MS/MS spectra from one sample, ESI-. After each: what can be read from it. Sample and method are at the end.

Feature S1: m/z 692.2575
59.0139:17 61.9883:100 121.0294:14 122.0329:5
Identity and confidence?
Ranked ion formulas (unconfirmed): C33H42NO15- 0.12. Low-mass fragments fit 59.0139 C2H3O2-. Energy setting: 27.5.

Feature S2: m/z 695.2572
71.0138:11[C3H3O2-] 115.0039:5[C4H3O4-] 134.0374:29[C8H6O2-•] 149.0606:9[C9H9O2-] 178.0273:3 193.0507:100[C10H9O4-] 309.0618:12[C14H13O8-]
Best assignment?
Tentative composition C33H43O16-. (p = 0.78). Energy setting: 27.5.

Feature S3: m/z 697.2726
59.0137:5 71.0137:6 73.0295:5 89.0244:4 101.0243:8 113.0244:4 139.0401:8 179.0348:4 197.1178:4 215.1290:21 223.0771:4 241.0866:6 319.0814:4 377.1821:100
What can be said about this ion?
Ranked ion formulas (unconfirmed): C34H41N4O12- 0.12. Low-mass fragments fit 139.0401 C7H7O3-, 101.0243 C4H5O3-, 71.0137 C3H3O2-, 59.0137 C2H3O2-. Energy setting: 27.5.

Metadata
Organism listed for the study: Taxus wallichiana var. chinensis
Instrument: Q Exactive
Data set: Reference metabolome of Taxus wallichiana var. chinensis, several tissues, redundant spectra removed
